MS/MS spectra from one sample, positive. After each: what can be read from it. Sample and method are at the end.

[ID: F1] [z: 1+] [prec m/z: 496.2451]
496.244:100.0 (C27H34N3O6+ precursor)|479.225:2.4|425.172:2.3 (C23H25N2O6+ (C4H9N lost))|409.146:10.4|408.144:43.2 (C23H22NO6+ (C4H12N2 lost))|
382.165:4.1 (C22H24NO5+)|351.085:8.2 (C20H15O6+)|325.106:9.3 (C19H17O5+)|268.073:5.9|232.097:2.6 (C13H14NO3+)|
191.033:4.5 (C10H7O4+)|175.039:13.6 (C10H7O3+)|156.077:2.4 (C6H10N3O2+)|149.060:13.7 (C9H9O2+)|147.112:2.4 (C6H15N2O2+)|
147.044:4.5 (C9H7O2+)|136.076:7.3 (C8H10NO+)|129.102:6.1 (C6H13N2O+)|121.065:5.5 (C8H9O+)|120.081:10.5 (C8H10N+)|
116.071:6.0 (C5H10NO2+)|112.112:6.4 (C7H14N+)|110.071:6.2 (C5H8N3+)|86.097:22.6 (C5H12N+)|84.081:12.3 (C5H10N+)|
84.044:4.7 (C4H6NO+)|72.081:16.4 (C4H10N+)|70.066:22.3 (C4H8N+)
Assignment: Tentative composition C27H34N3O6+. Elutes at 2.4 min.
Chance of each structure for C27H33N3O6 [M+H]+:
COc1c2ccc(c1OC)Oc1cc(ccc1O)C=CC(=O)NCCCNCCCCNC(=O)C=C2: 0.09
COc1cc2cc(OC)c1C=CC(=O)NCCCCNCCCNC(=O)C=Cc1ccc(O)c(c1)O2: 0.05
COc1cc2ccc1Oc1cc(cc(OC)c1O)C=CC(=O)NCCCCNCCCNC(=O)C=C2 (in silico): 0.04
none of these: 0.82

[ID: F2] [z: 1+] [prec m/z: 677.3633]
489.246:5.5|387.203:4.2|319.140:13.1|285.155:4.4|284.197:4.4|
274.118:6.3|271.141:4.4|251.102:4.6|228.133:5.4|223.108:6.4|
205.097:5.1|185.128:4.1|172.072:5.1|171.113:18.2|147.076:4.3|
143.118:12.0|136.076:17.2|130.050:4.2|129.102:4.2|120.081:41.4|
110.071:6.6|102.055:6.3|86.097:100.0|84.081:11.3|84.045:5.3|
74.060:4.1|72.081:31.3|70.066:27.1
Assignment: Fragments with one fitting formula: 120.081 C8H10N+, 102.055 C4H8NO2+, 86.097 C5H12N+, 84.081 C5H10N+, 84.045 C4H6NO+, 72.081 C4H10N+, 70.066 C4H8N+. Elutes at 2.5 min.

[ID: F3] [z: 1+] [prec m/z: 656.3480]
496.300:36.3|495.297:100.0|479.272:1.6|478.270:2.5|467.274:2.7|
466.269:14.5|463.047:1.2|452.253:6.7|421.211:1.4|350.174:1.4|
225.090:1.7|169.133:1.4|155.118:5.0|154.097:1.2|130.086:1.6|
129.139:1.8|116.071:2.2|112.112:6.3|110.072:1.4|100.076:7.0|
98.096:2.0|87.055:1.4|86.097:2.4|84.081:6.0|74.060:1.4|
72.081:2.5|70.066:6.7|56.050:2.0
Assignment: Fragments with one fitting formula: 112.112 C7H14N+, 84.081 C5H10N+, 70.066 C4H8N+. Elutes at 2.0 min.

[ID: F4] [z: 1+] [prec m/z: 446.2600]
297.154:17.3|233.132:11.7|231.171:10.7 (C11H23N2O3+)|217.083:13.2 (C8H13N2O5+)|216.098:11.0 (C8H14N3O4+)|
215.140:9.2 (C10H19N2O3+)|201.123:13.7 (C9H17N2O3+)|198.088:14.8 (C8H12N3O3+)|197.128:8.6 (C10H17N2O2+)|187.108:9.8 (C8H15N2O3+)|
159.113:15.6 (C7H15N2O2+)|147.113:8.7 (C6H15N2O2+)|141.102:10.5 (C7H13N2O+)|136.076:28.3 (C8H10NO+)|132.102:9.1 (C6H14NO2+)|
130.086:10.2 (C6H12NO2+)|129.102:21.3 (C6H13N2O+)|116.071:13.6 (C5H10NO2+)|110.071:11.3 (C5H8N3+)|102.055:10.6 (C4H8NO2+)|
101.071:10.2 (C4H9N2O+)|86.097:100.0 (C5H12N+)|84.081:32.3 (C5H10N+)|84.045:15.0 (C4H6NO+)|74.060:11.5 (C3H8NO+)|
72.081:90.1 (C4H10N+)|70.066:26.4 (C4H8N+)|56.050:11.2 (C3H6N+)
Assignment: Tentative composition C19H36N5O7+. Elutes at 1.9 min.

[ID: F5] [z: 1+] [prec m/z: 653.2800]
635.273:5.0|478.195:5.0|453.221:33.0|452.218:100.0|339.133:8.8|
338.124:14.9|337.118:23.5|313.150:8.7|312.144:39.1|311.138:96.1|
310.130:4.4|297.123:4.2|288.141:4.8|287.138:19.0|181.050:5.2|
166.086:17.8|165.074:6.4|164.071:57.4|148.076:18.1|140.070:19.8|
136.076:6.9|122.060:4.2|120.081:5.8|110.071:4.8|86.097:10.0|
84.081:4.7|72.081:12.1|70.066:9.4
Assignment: Fragments with one fitting formula: 120.081 C8H10N+, 86.097 C5H12N+, 72.081 C4H10N+, 70.066 C4H8N+. Elutes at 2.3 min.

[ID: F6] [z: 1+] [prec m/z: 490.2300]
490.237:20.3 (C26H33N3NaO5+ precursor)|471.223:7.3|373.209:11.2|315.122:6.9|297.111:18.0|
261.160:7.7 (C15H21N2O2+)|255.101:13.4 (C16H15O3+)|234.169:8.4|233.165:33.9 (C14H21N2O+)|227.103:6.0|
215.139:6.0 (C10H19N2O3+)|199.108:9.1 (C9H15N2O3+)|147.124:19.3|147.113:8.2 (C6H15N2O2+)|145.061:24.2 (C5H9N2O3+)|
130.097:9.7 (C5H12N3O+)|130.086:7.0 (C6H12NO2+)|129.113:14.3|129.102:6.0 (C6H13N2O+)|121.084:9.5|
120.081:80.0 (C8H10N+)|113.071:25.4 (C5H9N2O+)|112.087:11.7 (C5H10N3+)|88.076:8.4 (C4H10NO+)|87.100:7.5|
86.097:100.0 (C5H12N+)|84.081:8.2 (C5H10N+)|70.065:57.2 (C4H8N+)
Assignment: Tentative composition C26H33N3NaO5+. This ion alone may not settle the call. Elutes at 2.5 min.

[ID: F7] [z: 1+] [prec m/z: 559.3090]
470.260:4.0 (C21H36N5O7+ (C3H7NO2 lost))|341.219:20.6|332.182:15.3 (C14H26N3O6+)|323.207:4.3|243.134:27.5|
229.137:6.3|228.134:52.8 (C10H18N3O3+)|215.140:17.6 (C10H19N2O3+)|201.143:7.9|201.124:3.8|
201.087:11.1|200.139:94.3 (C9H18N3O2+)|199.181:3.8|190.051:7.1 (C10H8NO3+)|183.113:13.9 (C9H15N2O2+)|
162.055:23.2 (C9H8NO2+)|155.118:11.5 (C8H15N2O+)|141.103:8.0 (C7H13N2O+)|118.086:66.8 (C5H12NO2+)|110.071:7.1 (C5H8N3+)|
102.055:5.0 (C4H8NO2+)|87.100:4.5|87.055:5.1 (C3H7N2O+)|86.097:100.0 (C5H12N+)|84.081:5.0 (C5H10N+)|
84.045:4.2 (C4H6NO+)|72.081:15.7 (C4H10N+)|70.065:13.2 (C4H8N+)
Assignment: C24H43N6O9+; most likely C24H42N6O9 as [M+H]+. No structure assigned. Elutes at 2.2 min.

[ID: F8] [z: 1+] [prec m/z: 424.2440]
307.187:3.9|289.178:4.0|259.165:6.6 (C12H23N2O4+)|231.170:39.8 (C11H23N2O3+)|185.164:4.3 (C10H21N2O+)|
147.113:12.9 (C6H15N2O2+)|143.118:6.3 (C7H15N2O+)|140.069:4.5|136.076:6.4 (C8H10NO+)|130.086:12.5 (C6H12NO2+)|
129.102:16.8 (C6H13N2O+)|128.071:13.6 (C6H10NO2+)|121.101:4.1 (C9H13+)|120.081:28.9 (C8H10N+)|118.086:85.1 (C5H12NO2+)|
116.071:12.8 (C5H10NO2+)|110.071:13.4 (C5H8N3+)|107.050:4.5 (C7H7O+)|100.076:24.1 (C5H10NO+)|93.070:4.8 (C7H9+)|
86.097:100.0 (C5H12N+)|84.081:26.9 (C5H10N+)|84.045:12.3 (C4H6NO+)|81.070:4.5 (C6H9+)|74.060:4.2 (C3H8NO+)|
72.081:39.8 (C4H10N+)|70.065:55.8 (C4H8N+)|60.045:5.3 (C2H6NO+)
Assignment: C21H34N3O6+; most likely C21H33N3O6 as [M+H]+. No structure assigned. Class: Carboxylic acids and derivatives. Elutes at 2.4 min.

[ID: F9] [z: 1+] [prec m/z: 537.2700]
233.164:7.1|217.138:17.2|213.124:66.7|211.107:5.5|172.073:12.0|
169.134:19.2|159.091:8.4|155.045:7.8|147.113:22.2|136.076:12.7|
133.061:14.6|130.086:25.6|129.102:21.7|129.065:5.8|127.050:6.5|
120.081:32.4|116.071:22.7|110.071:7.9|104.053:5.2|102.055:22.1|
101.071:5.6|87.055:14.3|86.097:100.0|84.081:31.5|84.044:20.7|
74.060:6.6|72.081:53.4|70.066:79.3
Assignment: Fragments with one fitting formula: 159.091 C10H11N2+, 147.113 C6H15N2O2+, 129.065 C5H9N2O2+, 127.050 C5H7N2O2+, 120.081 C8H10N+, 116.071 C5H10NO2+, 102.055 C4H8NO2+, 101.071 C4H9N2O+, 87.055 C3H7N2O+, 86.097 C5H12N+, 84.081 C5H10N+, 84.044 C4H6NO+, 74.060 C3H8NO+, 72.081 C4H10N+, 70.066 C4H8N+. Formula candidates: C32H38N2NaO4+, score 0.31. Elutes at 2.0 min.

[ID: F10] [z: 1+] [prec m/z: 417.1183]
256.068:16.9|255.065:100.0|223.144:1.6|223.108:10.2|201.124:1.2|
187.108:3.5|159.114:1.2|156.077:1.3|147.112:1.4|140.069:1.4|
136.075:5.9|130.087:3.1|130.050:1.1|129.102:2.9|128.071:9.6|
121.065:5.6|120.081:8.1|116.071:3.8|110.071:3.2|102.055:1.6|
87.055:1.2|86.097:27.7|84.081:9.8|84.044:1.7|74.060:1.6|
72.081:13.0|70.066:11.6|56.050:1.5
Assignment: Neutral losses: C6H10O5 to 255.065. Fragments with one fitting formula: 120.081 C8H10N+, 86.097 C5H12N+, 84.081 C5H10N+, 72.081 C4H10N+, 70.066 C4H8N+. Elutes at 2.2 min.

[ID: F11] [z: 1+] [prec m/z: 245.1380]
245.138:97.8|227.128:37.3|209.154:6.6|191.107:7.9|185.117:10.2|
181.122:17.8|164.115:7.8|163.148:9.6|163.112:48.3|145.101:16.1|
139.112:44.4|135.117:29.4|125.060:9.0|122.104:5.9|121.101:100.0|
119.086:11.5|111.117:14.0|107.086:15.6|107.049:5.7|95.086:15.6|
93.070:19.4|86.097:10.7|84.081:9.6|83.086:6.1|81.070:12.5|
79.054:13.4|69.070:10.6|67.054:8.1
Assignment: Neutral losses: H2O to 227.128, C2H4O2 to 185.117, CH2O2 + H2O to 181.122. Fragments with one fitting formula: 135.117 C10H15+, 121.101 C9H13+, 111.117 C8H15+, 107.086 C8H11+, 95.086 C7H11+, 93.070 C7H9+, 86.097 C5H12N+, 84.081 C5H10N+, 83.086 C6H11+, 81.070 C6H9+, 79.054 C6H7+, 69.070 C5H9+, 67.054 C5H7+. Elutes at 2.4 min.

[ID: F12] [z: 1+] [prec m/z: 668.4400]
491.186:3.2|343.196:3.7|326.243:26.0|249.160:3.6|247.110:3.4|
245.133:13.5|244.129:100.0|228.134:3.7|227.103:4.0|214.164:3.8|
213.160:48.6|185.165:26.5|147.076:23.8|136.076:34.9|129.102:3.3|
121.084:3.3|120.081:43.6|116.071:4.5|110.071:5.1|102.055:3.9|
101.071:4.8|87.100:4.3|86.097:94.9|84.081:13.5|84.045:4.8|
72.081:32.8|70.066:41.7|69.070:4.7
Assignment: Fragments with one fitting formula: 120.081 C8H10N+, 86.097 C5H12N+, 84.081 C5H10N+, 72.081 C4H10N+, 70.066 C4H8N+. Elutes at 2.5 min.

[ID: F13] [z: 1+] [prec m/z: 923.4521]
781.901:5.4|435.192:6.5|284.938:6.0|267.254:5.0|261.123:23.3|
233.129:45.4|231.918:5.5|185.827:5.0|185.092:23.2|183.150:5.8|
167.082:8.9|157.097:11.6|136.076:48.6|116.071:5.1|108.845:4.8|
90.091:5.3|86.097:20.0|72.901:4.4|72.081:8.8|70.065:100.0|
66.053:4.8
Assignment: Fragments with one fitting formula: 116.071 C5H10NO2+, 90.091 C4H12NO+, 86.097 C5H12N+, 72.081 C4H10N+, 70.065 C4H8N+. Elutes at 2.5 min.

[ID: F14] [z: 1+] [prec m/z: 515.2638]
515.262:95.6 (C28H36N4NaO4+ precursor)|294.217:6.7|284.161:5.7|215.139:6.9 (C10H19N2O3+)|206.117:33.4 (C12H16NO2+)|
205.097:5.2 (C11H13N2O2+)|201.124:32.7|185.092:20.1 (C8H13N2O3+)|177.102:6.5 (C10H13N2O+)|173.128:8.0 (C8H17N2O2+)|
157.134:5.9 (C8H17N2O+)|157.097:18.2 (C7H13N2O2+)|156.077:23.8 (C6H10N3O2+)|147.113:5.3|140.069:5.9 (C5H11NNaO2+)|
136.076:20.4 (C8H10NO+)|130.086:7.4 (C6H12NO2+)|129.102:18.8 (C6H13N2O+)|120.081:46.9 (C8H10N+)|116.070:6.4 (C5H10NO2+)|
110.071:23.5 (C5H8N3+)|107.049:5.7 (C7H7O+)|86.097:100.0 (C5H12N+)|84.081:26.8 (C5H10N+)|84.044:13.9 (C4H6NO+)|
72.081:93.3 (C4H10N+)|70.065:73.9 (C4H8N+)|56.050:5.1 (C3H6N+)
Assignment: C28H36N4NaO4+; most likely C28H36N4O4 as [M+Na]+. No structure assigned. This ion alone may not settle the call. Elutes at 2.2 min.

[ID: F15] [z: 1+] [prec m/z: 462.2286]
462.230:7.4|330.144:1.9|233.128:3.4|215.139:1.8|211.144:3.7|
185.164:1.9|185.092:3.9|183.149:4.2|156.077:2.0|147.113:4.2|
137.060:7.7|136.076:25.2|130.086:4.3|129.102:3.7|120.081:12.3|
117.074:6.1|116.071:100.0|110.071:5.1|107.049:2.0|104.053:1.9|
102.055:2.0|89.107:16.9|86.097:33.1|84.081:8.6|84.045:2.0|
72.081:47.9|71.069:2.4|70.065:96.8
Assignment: Fragments with one fitting formula: 120.081 C8H10N+, 116.071 C5H10NO2+, 89.107 C4H13N2+, 86.097 C5H12N+, 84.081 C5H10N+, 72.081 C4H10N+, 70.065 C4H8N+. Elutes at 2.5 min.

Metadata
Source: Mus musculus
Instrument: Q Exactive
Study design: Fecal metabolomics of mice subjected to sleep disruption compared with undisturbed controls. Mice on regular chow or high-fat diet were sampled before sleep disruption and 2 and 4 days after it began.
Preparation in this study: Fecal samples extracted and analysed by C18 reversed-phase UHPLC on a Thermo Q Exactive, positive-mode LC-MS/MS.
Sample metadata: strain: C57BL/6N; material: feces; medium: regular chow diet; method: C18 RP UHPLC, Q Exactive, positive mode; time: day 2 of sleep disruption; latitude and longitude as deposited: 42.06 N, 87.67 W; treatment: control (no sleep disruption)
Study: ONR MouseStudy
Keywords: Sleep Disruption
